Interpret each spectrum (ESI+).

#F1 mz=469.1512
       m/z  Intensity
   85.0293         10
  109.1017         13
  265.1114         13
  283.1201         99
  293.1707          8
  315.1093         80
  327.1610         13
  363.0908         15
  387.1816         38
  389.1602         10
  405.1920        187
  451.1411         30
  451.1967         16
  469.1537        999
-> Formula candidates: C21H26N4NaO5S+ 0.13. Neutral losses: H2O to 451.1411. Fragments with one fitting formula: 109.1017 C8H13+. Elutes at 166 s.

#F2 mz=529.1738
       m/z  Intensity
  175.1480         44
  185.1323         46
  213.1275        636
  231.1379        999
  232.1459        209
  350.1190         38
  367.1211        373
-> Formula candidates: C24H33O11S+ 0.42; C18H34NaO16+ 0.31. Neutral losses: C6H10O5 to 367.1211. Elutes at 171 s.

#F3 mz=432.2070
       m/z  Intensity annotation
   85.0290        755  C4H5O2+
   87.0446        463  C4H7O2+
   97.0289        753  C5H5O2+
  103.0393        120  C4H7O3+
  115.0392        908  C5H7O3+
  131.0340        163  C5H7O4+
  133.0496        705  C5H9O4+
  141.0182        348  C6H5O4+
  159.0288        480  C6H7O5+
  177.0393        999  C6H9O6+
  255.0499        133
  273.0603        821
  291.0707        202
  361.1490        234 C16H25O9+
-> Likely formula C16H30O12 ([M+NH4]+, ion C16H34NO12+). Elutes at 173 s.

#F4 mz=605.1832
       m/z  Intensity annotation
  169.0478          9
  172.0493         17
  173.0574         40 C9H10NaO2+
  205.0469         18 C9H10NaO4+
  217.0472        217 C10H10NaO4+
  259.0577         23 C12H12NaO5+
  273.0744          9
  289.0684         20 C13H14NaO6+
  345.0940         26 C16H18NaO7+
  361.0890        251 C16H18NaO8+
  485.1421          8
  513.1366         16 C24H26NaO11+
  605.1840        999 precursor
-> Likely formula C27H34O14 ([M+Na]+, ion C27H34NaO14+). Elutes at 174 s.

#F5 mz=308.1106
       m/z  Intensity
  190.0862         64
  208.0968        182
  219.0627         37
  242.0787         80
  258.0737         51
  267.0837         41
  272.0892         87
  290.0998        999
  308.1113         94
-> Probably not a sample metabolite as such: calcium adduct ion, CaC7H23N3O6Na+. Elutes at 174 s.

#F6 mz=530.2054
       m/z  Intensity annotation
  122.0273        304 C3H8NO2S+
  199.1118        474 C14H15O+
  211.1116         38
  229.1223        999 C15H17O2+
  350.1420        122 C18H24NO4S+
-> Likely formula C24H35NO10S ([M+H]+, ion C24H36NO10S+). Likely class: Organooxygen compounds. Elutes at 175 s.

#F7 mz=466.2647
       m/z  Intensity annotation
   81.0705         95    C6H9+
   95.0860         88   C7H11+
   97.0289         98  C5H5O2+
  107.0859         97   C8H11+
  119.0858        266   C9H11+
  121.1014         71   C9H13+
  159.1168         94  C12H15+
  171.1168        125  C13H15+
  173.1325        392  C13H17+
  175.1481        999  C13H19+
  177.1638        752  C13H21+
  193.1587        248 C13H21O+
  333.1696         70 C19H25O5+
  369.1906        171 C19H29O7+
-> Best ion formula, uncertain: C21H40NO10+. Elutes at 175 s.

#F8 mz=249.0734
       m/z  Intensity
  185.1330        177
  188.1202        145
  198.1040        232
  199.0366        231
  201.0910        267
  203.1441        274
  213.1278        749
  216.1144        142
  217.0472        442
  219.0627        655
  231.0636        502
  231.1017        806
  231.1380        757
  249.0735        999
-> The ion is C11H14NaO5+. A better scan would help confirm this. Elutes at 175 s.

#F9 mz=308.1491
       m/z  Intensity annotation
  158.0601         39 C10H8NO+
  176.0704          8
  190.0862         72 C11H12NO2+
  208.0968        239 C11H14NO3+
  242.0788         11
  267.0835         25
  272.0886         11
  290.0999        127
  290.1374         13
  308.1491        999 precursor
-> Best ion formula, uncertain: C16H22NO5+. Elutes at 176 s.
Candidates for C16H21NO5 [M+H]+, with the chance of each: CC=C(C)C(=O)OCC1=CCC2C(C(=O)OC)=CNC(O)C12 (in silico) (10%); something else (90%)

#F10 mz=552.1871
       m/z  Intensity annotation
   85.0291        306  C4H5O2+
   95.0497        284   C6H7O+
  133.1013        248  C10H13+
  149.0960        322 C10H13O+
  151.1120        239 C10H15O+
  153.0913        276 C9H13O2+
  173.1328        324  C13H17+
  191.1427        420 C13H19O+
  192.1458        299
  209.1537        999 C13H21O2+
  210.1572        515
  219.0182        327 C4H11O8S+
  251.1045        523 C15H16NaO2+
  431.1378        319 C19H27O9S+
-> Likely formula C24H35NO10S ([M+Na]+, ion C24H35NNaO10S+). This ion alone may not settle the call. Elutes at 176 s.

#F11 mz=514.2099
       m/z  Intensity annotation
   85.0290        223  C4H5O2+
   87.0082         80  C3H3O3+
   97.0289        138  C5H5O2+
  105.0186        235  C3H5O4+
  109.0287        101  C6H5O2+
  122.0272        292 C3H8NO2S+
  127.0391        282  C6H7O3+
  145.0496        100  C6H9O4+
  185.1325         56  C14H17+
  201.1273         56 C14H17O+
  213.1273        685 C15H17O+
  231.0500         98 C9H11O7+
  231.1379        999 C15H19O2+
  352.1575        152 C18H26NO4S+
-> Likely formula C24H35NO9S ([M+H]+, ion C24H36NO9S+). Elutes at 178 s.

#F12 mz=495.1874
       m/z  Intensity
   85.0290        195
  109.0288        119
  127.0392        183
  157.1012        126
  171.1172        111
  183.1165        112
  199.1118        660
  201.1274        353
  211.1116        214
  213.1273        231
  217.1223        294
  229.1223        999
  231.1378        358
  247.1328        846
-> Formula candidates: C24H31O11+ 0.37; C25H27N4O7+ 0.08. Fragments with one fitting formula: 171.1172 C13H15+, 157.1012 C12H13+, 127.0392 C6H7O3+, 109.0288 C6H5O2+, 85.0290 C4H5O2+. Elutes at 181 s.

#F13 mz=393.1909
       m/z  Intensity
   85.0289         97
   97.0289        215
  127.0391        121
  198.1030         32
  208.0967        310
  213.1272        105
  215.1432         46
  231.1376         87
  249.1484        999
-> Neutral losses: C6H12O6 to 213.1272. Fragments with one fitting formula: 127.0391 C6H7O3+, 97.0289 C5H5O2+, 85.0289 C4H5O2+. Elutes at 181 s.

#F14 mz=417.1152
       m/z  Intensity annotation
   97.0288         93  C5H5O2+
  151.0394         80  C8H7O3+
  171.0417         65 C9H8NaO2+
  175.0343        133
  192.0393        510 C8H9NaO4+•
  198.0291        154 C10H7NaO3+•
  229.0472         80 C11H10NaO4+
  230.0548        247 C11H11NaO4+•
  248.0655        999 C11H13NaO5+•
  296.0829        113
  367.0789        398
  371.1098        486 C18H20NaO7+
  399.1042        186
  417.1136        245 precursor
-> Likely formula C19H22O9 ([M+Na]+, ion C19H22NaO9+). Elutes at 184 s.

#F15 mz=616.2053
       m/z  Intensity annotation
   85.0290         35
  122.0273        216 C3H8NO2S+
  127.0392         31
  167.0704         31
  199.1117        357 C14H15O+
  201.1277         50 C14H17O+
  211.1119         55 C15H15O+
  213.1270         46 C15H17O+
  227.1068         42 C15H15O2+
  229.1222        999 C15H17O2+
  231.1378         61 C15H19O2+
  350.1420        131 C18H24NO4S+
  370.0811         31
-> Likely formula C27H37NO13S ([M+H]+, ion C27H38NO13S+). Elutes at 185 s.

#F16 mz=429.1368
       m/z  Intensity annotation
   97.0290         39  C5H5O2+
  145.0650         15
  159.1170         14
  173.1325         16
  177.0910         23 C11H13O2+
  195.1009         18
  217.0832         20 C11H14NaO3+
  235.0941        418 C11H16NaO4+
  251.0889         38 C11H16NaO5+
  365.1217         47 C16H22NaO8+
  393.1155        417
  411.1260         61 C17H24NaO10+
  429.1367        999 precursor
-> Best ion formula, uncertain: C17H26NaO11+. A better scan would help confirm this. Elutes at 185 s.

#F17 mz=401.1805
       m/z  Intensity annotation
   95.0860         58   C7H11+
  105.0703         60    C8H9+
  107.0859         58   C8H11+
  123.0807        224  C8H11O+
  147.1169         61  C11H15+
  149.0961        191 C10H13O+
  151.0754        225 C9H11O2+
  161.1325        162  C12H17+
  165.1274        109 C11H17O+
  171.1168         83  C13H15+
  179.1429         56 C12H19O+
  189.1274        709 C13H17O+
  207.1380        999 C13H19O2+
  225.1485         97 C13H21O3+
-> Likely formula C19H28O9 ([M+H]+, ion C19H29O9+). Elutes at 186 s.

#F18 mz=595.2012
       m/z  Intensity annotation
   85.0290         68  C4H5O2+
  107.0496        186   C7H7O+
  167.0703        999 C9H11O3+
  173.0599         73 C11H9O2+
  181.0495        573  C9H9O4+
  201.0546        163 C12H9O3+
  205.0860        100 C12H13O3+
  221.0809        198 C12H13O4+
  233.0808        255 C13H13O4+
  249.0749         60
  387.1437        560 C21H23O7+
  403.1387        192 C21H23O8+
  415.1387        335 C22H23O8+
  417.1545        144 C22H25O8+
-> Tentatively COc1cc(C2OCC3(O)C(c4cc(OC)c(OC5OC(CO)C(O)C(O)C5O)c(OC)c4)OCC23O)cc(OC)c1O or a related isomer (C28H36O15, [M+H-H2O]+). Likely class: Lignan glycosides. Elutes at 186 s.

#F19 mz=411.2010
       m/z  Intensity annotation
   85.0289         97  C4H5O2+
  159.1167        113  C12H15+
  161.0959        138 C11H13O+
  173.0960         98 C12H13O+
  174.1039        128 C12H14O+•
  175.1116         75 C12H15O+
  177.1273         67 C12H17O+
  187.1117         87 C13H15O+
  189.1273        999 C13H17O+
  201.1273        161 C14H17O+
  213.1272        169 C15H17O+
  219.1377         98 C14H19O2+
  231.1377        167 C15H19O2+
  249.1483        470 C15H21O3+
-> Likely formula C21H30O8 ([M+H]+, ion C21H31O8+). Elutes at 189 s.

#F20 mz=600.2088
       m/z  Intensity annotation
   85.0290         38
  122.0272        194 C3H8NO2S+
  127.0393         34
  185.1327         38
  213.1274        672 C15H17O+
  231.1379        999 C15H19O2+
  249.1116         88
  352.1577        140 C18H26NO4S+
  370.0793         35
-> Best ion formula, uncertain: C27H38NO12S+. Elutes at 189 s.

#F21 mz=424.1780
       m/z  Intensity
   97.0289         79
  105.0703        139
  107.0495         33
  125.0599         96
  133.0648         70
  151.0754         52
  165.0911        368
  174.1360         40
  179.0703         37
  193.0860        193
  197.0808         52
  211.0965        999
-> Formula candidates: C21H30NO6S+ 0.14. Fragments with one fitting formula: 125.0599 C7H9O2+, 105.0703 C8H9+, 97.0289 C5H5O2+. Elutes at 195 s.

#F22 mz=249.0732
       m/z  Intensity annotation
  185.1326         36
  198.1039         54
  199.0367        566
  203.0679         95 C10H12NaO3+
  213.0523        106
  213.1275        168
  231.0628        999 C11H12NaO4+
  231.1378         70
  249.0733        168 precursor
-> Tentatively Genipin, COC(=O)C1=COC(O)C2C(CO)=CCC12 (C11H14O5, [M+Na]+). Likely class: Prenol lipids. Elutes at 197 s.
Candidates for C11H14O5 [M+Na]+, with the chance of each: Genipin, COC(=O)C1=COC(O)C2C(CO)=CCC12 (58%); COC(=O)C1=C2CCC(C)=C2C(O)OC1O (7%); something else (35%)

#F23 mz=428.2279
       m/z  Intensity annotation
  157.1012         43  C12H13+
  171.1169         39
  185.1325         99  C14H17+
  198.1039        116 C14H14O+•
  201.1273         91 C14H17O+
  213.1274        999 C15H17O+
  231.1379        582 C15H19O2+
  249.1485        815 C15H21O3+
-> Tentatively Pteroside D, Cc1cc2c(c(C)c1CCOC1OC(CO)C(O)C(O)C1O)C(=O)C(C)(C)C2O or a related isomer (C21H30O8, [M+NH4]+). Elutes at 198 s.
Candidates for C21H30O8 [M+NH4]+, with the chance of each: Pteroside D, Cc1cc2c(c(C)c1CCOC1OC(CO)C(O)C(O)C1O)C(=O)C(C)(C)C2O (31%); Pteroside A, Cc1cc2c(c(C)c1CCOC1OC(CO)C(O)C(O)C1O)C(=O)C(C)(CO)C2 (24%); Cc1cc2c(c(CO)c1CCOC1OC(CO)C(O)C(O)C1O)C(=O)C(C)C2C (4%); something else (41%)

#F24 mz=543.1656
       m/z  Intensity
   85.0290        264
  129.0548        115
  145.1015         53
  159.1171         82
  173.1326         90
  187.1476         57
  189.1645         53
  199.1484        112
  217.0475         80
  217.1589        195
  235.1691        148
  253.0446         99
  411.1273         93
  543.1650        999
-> Fragments with one fitting formula: 173.1326 C13H17+, 159.1171 C12H15+, 145.1015 C11H13+, 129.0548 C6H9O3+, 85.0290 C4H5O2+. Elutes at 198 s.

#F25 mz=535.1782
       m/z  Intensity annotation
   82.9456         50
   85.0289         68  C4H5O2+
  177.0549         51 C10H9O3+
  191.0707         93 C11H11O3+
  195.0654        175 C10H11O4+
  239.1042        127 C14H16NaO2+
  269.1148        603 C15H18NaO3+
  287.1257        121 C15H20NaO4+
  309.1667         59
  449.1798        109 C21H30NaO9+
  473.1786        123 C23H30NaO9+
  491.1888        278 C23H32NaO10+
  517.1683        205 C24H30NaO11+
  535.1793        999 precursor
-> Best ion formula, uncertain: C24H32NaO12+. A better scan would help confirm this. Elutes at 198 s.

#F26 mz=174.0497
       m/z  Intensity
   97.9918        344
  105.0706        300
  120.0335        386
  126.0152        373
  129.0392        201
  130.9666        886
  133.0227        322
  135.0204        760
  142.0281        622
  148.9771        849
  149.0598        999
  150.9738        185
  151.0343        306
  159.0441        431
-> Unassigned. Elutes at 199 s.

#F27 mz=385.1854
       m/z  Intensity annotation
   95.0860         57   C7H11+
   97.0289        208  C5H5O2+
  105.0702         57    C8H9+
  119.0858         53   C9H11+
  123.0806        213  C8H11O+
  147.1168         61  C11H15+
  149.0961        192 C10H13O+
  151.0753        211 C9H11O2+
  161.1324        162  C12H17+
  165.1274        102 C11H17O+
  171.1167         87  C13H15+
  189.1273        731 C13H17O+
  207.1379        999 C13H19O2+
  225.1483         91 C13H21O3+
-> Likely formula C19H28O8 ([M+H]+, ion C19H29O8+). Elutes at 200 s.

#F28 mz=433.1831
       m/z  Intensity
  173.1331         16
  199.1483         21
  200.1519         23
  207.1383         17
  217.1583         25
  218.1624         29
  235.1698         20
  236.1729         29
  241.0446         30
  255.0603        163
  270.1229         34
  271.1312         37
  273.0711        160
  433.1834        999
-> Neutral losses: C6H10O5 to 271.1312. Fragments with one fitting formula: 173.1331 C13H17+. Elutes at 203 s.

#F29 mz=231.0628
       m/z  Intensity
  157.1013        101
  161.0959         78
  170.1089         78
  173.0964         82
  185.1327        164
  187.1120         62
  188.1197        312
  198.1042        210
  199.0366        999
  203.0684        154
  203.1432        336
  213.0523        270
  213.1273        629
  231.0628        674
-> Likely formula C11H12O4 ([M+Na]+, ion C11H12NaO4+). Elutes at 203 s.

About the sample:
Sample origin: Stachytarpheta cayennensis
Instrument: Q Exactive
Preparation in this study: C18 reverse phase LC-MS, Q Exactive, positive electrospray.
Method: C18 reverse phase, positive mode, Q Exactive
Material: plant
Latitude and longitude as deposited: 21.63 N, 158.04 W
Extract: methanol-water (4:1)
Dataset: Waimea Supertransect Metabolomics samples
